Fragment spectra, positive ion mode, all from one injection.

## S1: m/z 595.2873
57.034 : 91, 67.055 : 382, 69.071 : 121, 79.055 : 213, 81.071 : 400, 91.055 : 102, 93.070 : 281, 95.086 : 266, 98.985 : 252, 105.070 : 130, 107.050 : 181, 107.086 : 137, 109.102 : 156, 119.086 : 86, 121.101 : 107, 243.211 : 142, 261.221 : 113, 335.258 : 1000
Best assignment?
A weak lead: LPI 18:3, C27H47O12P, [M+H]+. Estimated probability 0.63. Energy setting: 27.5.
Peaks:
- m/z 335.258 C21H35O3+
- m/z 261.221 C18H29O+
- m/z 243.211 C18H27+
- m/z 121.101 C9H13+
- m/z 119.086 C9H11+
- m/z 109.102 C8H13+
- m/z 107.086 C8H11+
- m/z 107.050 C7H7O+
- m/z 105.070 C8H9+
- m/z 98.985 H4O4P+
- m/z 95.086 C7H11+
- m/z 93.070 C7H9+
- m/z 91.055 C7H7+
- m/z 81.071 C6H9+
- m/z 79.055 C6H7+
- m/z 69.071 C5H9+
- m/z 67.055 C5H7+
- m/z 57.034 C3H5O+

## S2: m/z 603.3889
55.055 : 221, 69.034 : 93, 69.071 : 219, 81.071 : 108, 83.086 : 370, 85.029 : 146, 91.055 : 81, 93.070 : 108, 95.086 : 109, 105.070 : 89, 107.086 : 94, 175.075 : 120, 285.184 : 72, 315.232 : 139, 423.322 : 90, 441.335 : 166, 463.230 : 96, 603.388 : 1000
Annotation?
C35H55O8+; most likely C35H54O8 as [M+H]+. No structure assigned. Likely class: Steroids and steroid derivatives. Estimated probability 0.71. Energy setting: 27.5.
Peaks:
- m/z 603.388 C35H55O8+ (precursor)
- m/z 315.232 C21H31O2+
- m/z 175.075 C11H11O2+
- m/z 107.086 C8H11+
- m/z 105.070 C8H9+
- m/z 95.086 C7H11+
- m/z 93.070 C7H9+
- m/z 91.055 C7H7+
- m/z 85.029 C4H5O2+
- m/z 83.086 C6H11+
- m/z 81.071 C6H9+
- m/z 69.071 C5H9+
- m/z 69.034 C4H5O+
- m/z 55.055 C4H7+
Possible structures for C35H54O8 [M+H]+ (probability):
- CCC(C=CC(C)C1CCC2C3C(=O)C=C4CC(OC5OC(CO)C(O)C(O)C5O)CCC4(C)C3C(=O)CC12C)C(C)C (in silico) (11%)
- something else (89%)

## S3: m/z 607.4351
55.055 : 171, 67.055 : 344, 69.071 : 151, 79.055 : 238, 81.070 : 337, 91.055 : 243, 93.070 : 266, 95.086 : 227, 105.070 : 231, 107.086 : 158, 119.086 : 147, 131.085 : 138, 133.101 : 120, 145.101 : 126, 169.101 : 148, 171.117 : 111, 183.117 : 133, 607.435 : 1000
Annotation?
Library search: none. No confident formula. Low-mass fragments fit 171.117 C13H15+, 133.101 C10H13+, 131.085 C10H11+, 119.086 C9H11+, 107.086 C8H11+, 105.070 C8H9+, 95.086 C7H11+, 93.070 C7H9+, 91.055 C7H7+, 81.070 C6H9+, 79.055 C6H7+. Often a marker: 91.055 (benzyl or tropylium); isomers are possible. Energy setting: 27.5.

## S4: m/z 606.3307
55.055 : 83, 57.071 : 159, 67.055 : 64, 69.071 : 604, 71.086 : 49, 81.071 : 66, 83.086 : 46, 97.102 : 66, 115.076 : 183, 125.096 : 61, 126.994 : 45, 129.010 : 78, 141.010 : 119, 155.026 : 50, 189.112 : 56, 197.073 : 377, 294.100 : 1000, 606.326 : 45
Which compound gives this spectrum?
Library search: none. No confident formula. Low-mass fragments fit 125.096 C8H13O+, 115.076 C6H11O2+, 97.102 C7H13+, 81.071 C6H9+. Energy setting: 27.5.

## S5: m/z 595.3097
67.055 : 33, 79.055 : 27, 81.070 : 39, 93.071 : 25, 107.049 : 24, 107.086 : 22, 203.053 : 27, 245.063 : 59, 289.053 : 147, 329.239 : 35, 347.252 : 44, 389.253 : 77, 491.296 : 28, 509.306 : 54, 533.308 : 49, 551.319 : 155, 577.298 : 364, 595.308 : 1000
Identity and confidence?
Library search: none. No confident formula. Low-mass fragments fit 107.086 C8H11+, 107.049 C7H7O+, 93.071 C7H9+, 81.070 C6H9+, 79.055 C6H7+. Energy setting: 27.5.

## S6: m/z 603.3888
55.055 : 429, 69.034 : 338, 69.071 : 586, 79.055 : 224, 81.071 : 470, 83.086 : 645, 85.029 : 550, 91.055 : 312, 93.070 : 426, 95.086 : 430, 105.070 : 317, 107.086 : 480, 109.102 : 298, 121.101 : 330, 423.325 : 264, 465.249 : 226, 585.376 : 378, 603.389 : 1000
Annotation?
C35H55O8+; most likely C35H54O8 as [M+H]+. No structure assigned. Likely class: Steroids and steroid derivatives. Estimated probability 0.70. Energy setting: 27.5.
Peaks:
- m/z 603.389 C35H55O8+ (precursor)
- m/z 465.249 C25H37O8+
- m/z 121.101 C9H13+
- m/z 109.102 C8H13+
- m/z 107.086 C8H11+
- m/z 105.070 C8H9+
- m/z 95.086 C7H11+
- m/z 93.070 C7H9+
- m/z 91.055 C7H7+
- m/z 85.029 C4H5O2+
- m/z 83.086 C6H11+
- m/z 81.071 C6H9+
- m/z 79.055 C6H7+
- m/z 69.071 C5H9+
- m/z 69.034 C4H5O+
- m/z 55.055 C4H7+
Possible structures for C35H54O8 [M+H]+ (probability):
- CCC(C=CC(C)C1CCC2C3C(=O)C=C4CC(OC5OC(CO)C(O)C(O)C5O)CCC4(C)C3C(=O)CC12C)C(C)C (in silico) (11%)
- something else (89%)

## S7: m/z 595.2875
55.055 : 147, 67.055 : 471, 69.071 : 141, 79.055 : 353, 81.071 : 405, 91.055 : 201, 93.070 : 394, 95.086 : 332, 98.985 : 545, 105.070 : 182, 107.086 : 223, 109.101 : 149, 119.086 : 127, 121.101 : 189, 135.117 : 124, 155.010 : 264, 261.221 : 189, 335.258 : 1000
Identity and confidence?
Composition C27H48O12P+; not identified further. Likely class: Glycerophospholipids. Estimated probability 0.99. Energy setting: 27.5.
Peaks:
- m/z 261.221 C18H29O+
- m/z 155.010 C3H8O5P+
- m/z 135.117 C10H15+
- m/z 121.101 C9H13+
- m/z 119.086 C9H11+
- m/z 109.101 C8H13+
- m/z 107.086 C8H11+
- m/z 105.070 C8H9+
- m/z 98.985 H4O4P+
- m/z 95.086 C7H11+
- m/z 93.070 C7H9+
- m/z 91.055 C7H7+
- m/z 81.071 C6H9+
- m/z 79.055 C6H7+
- m/z 69.071 C5H9+
- m/z 67.055 C5H7+
- m/z 55.055 C4H7+

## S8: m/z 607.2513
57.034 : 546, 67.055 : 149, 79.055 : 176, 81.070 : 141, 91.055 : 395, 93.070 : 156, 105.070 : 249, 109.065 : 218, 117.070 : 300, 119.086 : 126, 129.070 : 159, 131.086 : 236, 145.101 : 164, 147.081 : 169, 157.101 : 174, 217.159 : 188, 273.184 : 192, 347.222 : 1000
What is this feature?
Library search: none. No confident formula. Low-mass fragments fit 157.101 C12H13+, 145.101 C11H13+, 131.086 C10H11+, 129.070 C10H9+, 119.086 C9H11+, 117.070 C9H9+, 109.065 C7H9O+, 105.070 C8H9+, 93.070 C7H9+, 91.055 C7H7+, 81.070 C6H9+, 79.055 C6H7+. Often a marker: 91.055 (benzyl or tropylium); isomers are possible. Energy setting: 27.5.

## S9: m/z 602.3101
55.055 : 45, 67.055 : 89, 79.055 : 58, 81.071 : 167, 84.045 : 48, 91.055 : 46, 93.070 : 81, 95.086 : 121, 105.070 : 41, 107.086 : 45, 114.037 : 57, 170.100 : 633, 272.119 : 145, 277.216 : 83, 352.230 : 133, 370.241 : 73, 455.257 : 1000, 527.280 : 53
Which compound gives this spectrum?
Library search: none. No confident formula. Low-mass fragments fit 95.086 C7H11+, 93.070 C7H9+, 81.071 C6H9+, 79.055 C6H7+. Energy setting: 27.5.

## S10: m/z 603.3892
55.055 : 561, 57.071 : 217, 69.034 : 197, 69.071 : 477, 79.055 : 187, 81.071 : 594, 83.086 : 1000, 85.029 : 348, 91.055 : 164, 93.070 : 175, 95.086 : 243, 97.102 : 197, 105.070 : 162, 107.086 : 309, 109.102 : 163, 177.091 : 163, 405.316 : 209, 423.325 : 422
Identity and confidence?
C35H55O8+; most likely C35H54O8 as [M+H]+. No structure assigned. Likely class: Steroids and steroid derivatives. Estimated probability 0.71. Energy setting: 27.5.
Peaks:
- m/z 405.316 C29H41O+
- m/z 177.091 C11H13O2+
- m/z 109.102 C8H13+
- m/z 107.086 C8H11+
- m/z 105.070 C8H9+
- m/z 97.102 C7H13+
- m/z 95.086 C7H11+
- m/z 93.070 C7H9+
- m/z 91.055 C7H7+
- m/z 85.029 C4H5O2+
- m/z 83.086 C6H11+
- m/z 81.071 C6H9+
- m/z 79.055 C6H7+
- m/z 69.071 C5H9+
- m/z 69.034 C4H5O+
- m/z 57.071 C4H9+
- m/z 55.055 C4H7+
Possible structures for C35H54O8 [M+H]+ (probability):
- CCC(C=CC(C)C1CCC2C3C(=O)C=C4CC(OC5OC(CO)C(O)C(O)C5O)CCC4(C)C3C(=O)CC12C)C(C)C (in silico) (11%)
- something else (89%)

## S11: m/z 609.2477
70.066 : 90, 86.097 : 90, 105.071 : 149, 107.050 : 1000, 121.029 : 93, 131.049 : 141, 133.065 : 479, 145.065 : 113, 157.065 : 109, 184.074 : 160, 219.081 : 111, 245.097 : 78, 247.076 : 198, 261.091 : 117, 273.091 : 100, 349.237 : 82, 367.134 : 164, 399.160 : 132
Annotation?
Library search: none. Formula candidates: C37H37O8+, score 0.72. If right, neutral C37H36O8, [M+H]+. If C37H37O8+: assigned ions: 399.160 C26H23O4+, 367.134 C25H19O3+, 273.091 C19H13O2+, 261.091 C18H13O2+, 247.076 C17H11O2+, 245.097 C18H13O+, 219.081 C16H11O+, 157.065 C11H9O+, 145.065 C10H9O+, 133.065 C9H9O+, 131.049 C9H7O+, 121.029 C7H5O2+, 107.050 C7H7O+, 105.071 C8H9+. Energy setting: 27.5.

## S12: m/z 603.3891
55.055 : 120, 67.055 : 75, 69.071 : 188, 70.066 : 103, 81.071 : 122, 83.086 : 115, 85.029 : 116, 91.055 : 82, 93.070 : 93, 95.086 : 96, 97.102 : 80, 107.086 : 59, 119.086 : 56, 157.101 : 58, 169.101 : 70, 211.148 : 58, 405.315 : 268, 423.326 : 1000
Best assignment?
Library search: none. No confident formula. Losses from the precursor: C6H12O6 to 423.326. Low-mass fragments fit 169.101 C13H13+, 157.101 C12H13+, 119.086 C9H11+, 107.086 C8H11+, 97.102 C7H13+, 95.086 C7H11+, 93.070 C7H9+, 91.055 C7H7+, 85.029 C4H5O2+, 83.086 C6H11+, 67.055 C5H7+. Energy setting: 27.5.

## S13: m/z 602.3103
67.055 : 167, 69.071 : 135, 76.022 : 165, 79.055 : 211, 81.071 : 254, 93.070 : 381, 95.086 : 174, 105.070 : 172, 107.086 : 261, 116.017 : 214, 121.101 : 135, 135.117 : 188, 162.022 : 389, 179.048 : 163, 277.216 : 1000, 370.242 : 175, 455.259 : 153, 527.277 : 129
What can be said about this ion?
C28H48N3O9S+; most likely C28H47N3O9S as [M+H]+. No structure assigned. Likely class: Carboxylic acids and derivatives. Estimated probability 0.80. Energy setting: 27.5.
Peaks:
- m/z 455.259 C23H39N2O5S+
- m/z 370.242 C20H36NO3S+
- m/z 277.216 C18H29O2+
- m/z 179.048 C5H11N2O3S+
- m/z 162.022 C5H8NO3S+
- m/z 135.117 C10H15+
- m/z 121.101 C9H13+
- m/z 116.017 C4H6NOS+
- m/z 107.086 C8H11+
- m/z 105.070 C8H9+
- m/z 95.086 C7H11+
- m/z 93.070 C7H9+
- m/z 81.071 C6H9+
- m/z 79.055 C6H7+
- m/z 76.022 C2H6NS+
- m/z 69.071 C5H9+
- m/z 67.055 C5H7+

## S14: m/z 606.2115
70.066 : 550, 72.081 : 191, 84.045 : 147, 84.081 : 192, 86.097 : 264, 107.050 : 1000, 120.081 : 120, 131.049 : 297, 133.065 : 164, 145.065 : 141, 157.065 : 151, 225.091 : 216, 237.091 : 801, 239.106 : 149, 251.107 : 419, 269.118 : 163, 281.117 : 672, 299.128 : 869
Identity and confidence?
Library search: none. Formula candidates: C28H36N3O10S+, score 0.13. Low-mass fragments fit 120.081 C8H10N+, 107.050 C7H7O+, 86.097 C5H12N+, 84.081 C5H10N+, 84.045 C4H6NO+, 72.081 C4H10N+. Often a marker: 84.081 (lysine or pipecolate immonium); isomers are possible. Energy setting: 27.5.

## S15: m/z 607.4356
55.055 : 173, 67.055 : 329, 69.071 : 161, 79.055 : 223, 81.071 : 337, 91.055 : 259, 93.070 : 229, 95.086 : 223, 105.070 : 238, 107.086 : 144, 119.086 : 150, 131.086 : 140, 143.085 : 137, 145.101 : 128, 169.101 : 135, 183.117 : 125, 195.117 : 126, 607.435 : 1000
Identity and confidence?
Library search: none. No confident formula. Low-mass fragments fit 169.101 C13H13+, 145.101 C11H13+, 143.085 C11H11+, 131.086 C10H11+, 119.086 C9H11+, 107.086 C8H11+, 105.070 C8H9+, 95.086 C7H11+, 93.070 C7H9+, 91.055 C7H7+, 81.071 C6H9+, 79.055 C6H7+. Often a marker: 91.055 (benzyl or tropylium); isomers are possible. Energy setting: 27.5.

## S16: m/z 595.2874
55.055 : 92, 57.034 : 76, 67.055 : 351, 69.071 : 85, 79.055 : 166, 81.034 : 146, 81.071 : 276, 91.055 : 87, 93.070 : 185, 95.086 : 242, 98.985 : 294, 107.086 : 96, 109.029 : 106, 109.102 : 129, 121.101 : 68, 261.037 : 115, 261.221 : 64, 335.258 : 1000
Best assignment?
Composition C27H48O12P+; not identified further. Likely class: Glycerophospholipids. Estimated probability 0.99. Energy setting: 27.5.
Peaks:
- m/z 261.221 C18H29O+
- m/z 121.101 C9H13+
- m/z 109.102 C8H13+
- m/z 109.029 C6H5O2+
- m/z 107.086 C8H11+
- m/z 98.985 H4O4P+
- m/z 95.086 C7H11+
- m/z 93.070 C7H9+
- m/z 91.055 C7H7+
- m/z 81.071 C6H9+
- m/z 81.034 C5H5O+
- m/z 79.055 C6H7+
- m/z 69.071 C5H9+
- m/z 67.055 C5H7+
- m/z 57.034 C3H5O+
- m/z 55.055 C4H7+

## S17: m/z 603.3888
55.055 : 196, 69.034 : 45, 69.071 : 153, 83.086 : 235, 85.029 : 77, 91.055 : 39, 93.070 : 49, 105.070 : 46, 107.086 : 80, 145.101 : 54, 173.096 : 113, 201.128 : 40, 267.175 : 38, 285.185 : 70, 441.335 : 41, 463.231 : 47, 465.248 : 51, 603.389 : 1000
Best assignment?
C35H55O8+; most likely C35H54O8 as [M+H]+. No structure assigned. Likely class: Steroids and steroid derivatives. Estimated probability 0.71. Energy setting: 27.5.
Peaks:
- m/z 603.389 C35H55O8+ (precursor)
- m/z 285.185 C19H25O2+
- m/z 267.175 C19H23O+
- m/z 201.128 C14H17O+
- m/z 173.096 C12H13O+
- m/z 145.101 C11H13+
- m/z 107.086 C8H11+
- m/z 105.070 C8H9+
- m/z 93.070 C7H9+
- m/z 91.055 C7H7+
- m/z 85.029 C4H5O2+
- m/z 83.086 C6H11+
- m/z 69.071 C5H9+
- m/z 69.034 C4H5O+
- m/z 55.055 C4H7+
Possible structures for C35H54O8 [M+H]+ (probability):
- CCC(C=CC(C)C1CCC2C3C(=O)C=C4CC(OC5OC(CO)C(O)C(O)C5O)CCC4(C)C3C(=O)CC12C)C(C)C (in silico) (11%)
- something else (89%)

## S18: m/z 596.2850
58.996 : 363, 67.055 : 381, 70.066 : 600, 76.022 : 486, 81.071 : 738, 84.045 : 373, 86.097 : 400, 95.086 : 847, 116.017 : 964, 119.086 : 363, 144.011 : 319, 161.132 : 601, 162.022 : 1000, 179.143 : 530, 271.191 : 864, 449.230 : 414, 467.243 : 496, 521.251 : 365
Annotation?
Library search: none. Formula candidates: C28H47NNaO9S+, score 0.09. Losses from the precursor: C5H7NO3 to 467.243. Low-mass fragments fit 161.132 C12H17+, 119.086 C9H11+, 95.086 C7H11+, 86.097 C5H12N+, 84.045 C4H6NO+, 81.071 C6H9+. Often a marker: 84.045 (glutamate or glutamine fragment); isomers are possible. Energy setting: 27.5.

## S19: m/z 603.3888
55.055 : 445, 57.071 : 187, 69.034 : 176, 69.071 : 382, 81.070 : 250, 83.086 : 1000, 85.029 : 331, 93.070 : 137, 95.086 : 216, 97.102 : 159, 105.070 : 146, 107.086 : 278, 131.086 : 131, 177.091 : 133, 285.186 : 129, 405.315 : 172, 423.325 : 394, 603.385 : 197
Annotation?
C35H55O8+; most likely C35H54O8 as [M+H]+. No structure assigned. Likely class: Steroids and steroid derivatives. Estimated probability 0.72. Energy setting: 27.5.
Peaks:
- m/z 603.385 C35H55O8+ (precursor)
- m/z 285.186 C19H25O2+
- m/z 177.091 C11H13O2+
- m/z 131.086 C10H11+
- m/z 107.086 C8H11+
- m/z 105.070 C8H9+
- m/z 97.102 C7H13+
- m/z 95.086 C7H11+
- m/z 93.070 C7H9+
- m/z 85.029 C4H5O2+
- m/z 83.086 C6H11+
- m/z 81.070 C6H9+
- m/z 69.071 C5H9+
- m/z 69.034 C4H5O+
- m/z 57.071 C4H9+
- m/z 55.055 C4H7+
Possible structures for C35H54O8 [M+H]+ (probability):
- CCC(C=CC(C)C1CCC2C3C(=O)C=C4CC(OC5OC(CO)C(O)C(O)C5O)CCC4(C)C3C(=O)CC12C)C(C)C (in silico) (11%)
- something else (89%)

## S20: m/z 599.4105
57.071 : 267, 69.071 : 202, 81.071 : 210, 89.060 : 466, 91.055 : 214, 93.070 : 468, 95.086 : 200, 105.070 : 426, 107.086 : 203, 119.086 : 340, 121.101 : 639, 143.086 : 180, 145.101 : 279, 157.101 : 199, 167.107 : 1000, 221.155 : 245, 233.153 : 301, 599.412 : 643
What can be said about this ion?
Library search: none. No confident formula. Low-mass fragments fit 157.101 C12H13+, 145.101 C11H13+, 143.086 C11H11+, 121.101 C9H13+, 119.086 C9H11+, 107.086 C8H11+, 105.070 C8H9+, 95.086 C7H11+, 93.070 C7H9+, 91.055 C7H7+, 89.060 C4H9O2+, 81.071 C6H9+. Often a marker: 91.055 (benzyl or tropylium), 89.060 (polyethylene glycol unit); isomers are possible. Energy setting: 27.5.

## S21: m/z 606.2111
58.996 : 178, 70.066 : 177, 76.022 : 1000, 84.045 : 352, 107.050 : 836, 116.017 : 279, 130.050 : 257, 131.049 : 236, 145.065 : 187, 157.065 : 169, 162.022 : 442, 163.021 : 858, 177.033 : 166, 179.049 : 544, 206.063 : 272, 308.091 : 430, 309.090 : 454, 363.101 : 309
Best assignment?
Best ion formula, uncertain: C28H36N3O10S+. Likely class: Carboxylic acids and derivatives. Estimated probability 0.55. Energy setting: 27.5.
Peaks:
- m/z 363.101 C17H19N2O5S+
- m/z 309.090 C20H11N3O+•
- m/z 308.091 C15H16O7+•
- m/z 206.063 C11H12NOS+
- m/z 179.049 C5H11N2O3S+
- m/z 177.033 C5H9N2O3S+
- m/z 163.021 C9H7OS+
- m/z 162.022 C5H8NO3S+
- m/z 157.065 C11H9O+
- m/z 145.065 C10H9O+
- m/z 131.049 C9H7O+
- m/z 130.050 C5H8NO3+
- m/z 116.017 C4H6NOS+
- m/z 107.050 C7H7O+
- m/z 84.045 C4H6NO+
- m/z 76.022 C2H6NS+
- m/z 70.066 C4H8N+
- m/z 58.996 C2H3S+

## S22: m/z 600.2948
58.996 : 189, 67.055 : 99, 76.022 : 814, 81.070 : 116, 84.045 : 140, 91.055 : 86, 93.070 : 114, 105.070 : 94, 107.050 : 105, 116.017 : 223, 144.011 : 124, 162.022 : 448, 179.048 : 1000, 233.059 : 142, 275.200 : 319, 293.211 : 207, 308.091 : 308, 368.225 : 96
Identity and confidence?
Best ion formula, uncertain: C28H46N3O9S+. Likely class: Carboxylic acids and derivatives. Estimated probability 0.86. Energy setting: 27.5.
Peaks:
- m/z 308.091 C15H16O7+•
- m/z 293.211 C16H27N3O2+•
- m/z 275.200 C18H27O2+
- m/z 162.022 C5H8NO3S+
- m/z 144.011 C5H6NO2S+
- m/z 116.017 C4H6NOS+
- m/z 107.050 C7H7O+
- m/z 105.070 C8H9+
- m/z 93.070 C7H9+
- m/z 91.055 C7H7+
- m/z 84.045 C4H6NO+
- m/z 81.070 C6H9+
- m/z 76.022 C2H6NS+
- m/z 67.055 C5H7+
- m/z 58.996 C2H3S+

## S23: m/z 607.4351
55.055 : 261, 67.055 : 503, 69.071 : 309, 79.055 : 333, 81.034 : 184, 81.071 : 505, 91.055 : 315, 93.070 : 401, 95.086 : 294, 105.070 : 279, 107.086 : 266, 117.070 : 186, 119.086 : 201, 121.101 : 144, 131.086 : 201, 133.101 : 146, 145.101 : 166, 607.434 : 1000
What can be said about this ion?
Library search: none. No confident formula. Low-mass fragments fit 145.101 C11H13+, 133.101 C10H13+, 131.086 C10H11+, 121.101 C9H13+, 119.086 C9H11+, 117.070 C9H9+, 107.086 C8H11+, 105.070 C8H9+, 95.086 C7H11+, 93.070 C7H9+, 91.055 C7H7+, 81.071 C6H9+, 81.034 C5H5O+, 79.055 C6H7+. Often a marker: 91.055 (benzyl or tropylium); isomers are possible. Energy setting: 27.5.

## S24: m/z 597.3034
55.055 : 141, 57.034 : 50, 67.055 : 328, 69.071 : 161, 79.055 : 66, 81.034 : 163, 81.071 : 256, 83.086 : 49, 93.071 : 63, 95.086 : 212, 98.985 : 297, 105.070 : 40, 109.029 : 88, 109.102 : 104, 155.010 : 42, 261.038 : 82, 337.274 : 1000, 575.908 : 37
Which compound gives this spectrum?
Probably LPI 18:2, C27H49O12P, as [M+H]+. Estimated probability 0.76. Energy setting: 27.5.
Peaks:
- m/z 337.274 C21H37O3+
- m/z 261.038 C6H14O9P+
- m/z 155.010 C3H8O5P+
- m/z 109.102 C8H13+
- m/z 109.029 C6H5O2+
- m/z 105.070 C8H9+
- m/z 98.985 H4O4P+
- m/z 95.086 C7H11+
- m/z 93.071 C7H9+
- m/z 83.086 C6H11+
- m/z 81.071 C6H9+
- m/z 81.034 C5H5O+
- m/z 79.055 C6H7+
- m/z 69.071 C5H9+
- m/z 67.055 C5H7+
- m/z 57.034 C3H5O+
- m/z 55.055 C4H7+

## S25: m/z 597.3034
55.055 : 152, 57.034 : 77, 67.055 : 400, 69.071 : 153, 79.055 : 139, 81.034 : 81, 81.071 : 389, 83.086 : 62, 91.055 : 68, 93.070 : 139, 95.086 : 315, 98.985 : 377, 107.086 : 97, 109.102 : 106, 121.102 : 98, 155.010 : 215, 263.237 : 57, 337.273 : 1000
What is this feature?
Composition C27H50O12P+; not identified further. Likely class: Glycerophospholipids. Estimated probability 0.99. Energy setting: 27.5.
Peaks:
- m/z 263.237 C18H31O+
- m/z 155.010 C3H8O5P+
- m/z 121.102 C9H13+
- m/z 109.102 C8H13+
- m/z 107.086 C8H11+
- m/z 98.985 H4O4P+
- m/z 95.086 C7H11+
- m/z 93.070 C7H9+
- m/z 91.055 C7H7+
- m/z 83.086 C6H11+
- m/z 81.071 C6H9+
- m/z 81.034 C5H5O+
- m/z 79.055 C6H7+
- m/z 69.071 C5H9+
- m/z 67.055 C5H7+
- m/z 57.034 C3H5O+
- m/z 55.055 C4H7+

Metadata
Organism listed for the study: Cucurbita moschata
Acquired on: Q Exactive
Data set: Reference metabolome of Cucurbita moschata, several tissues, redundant spectra removed
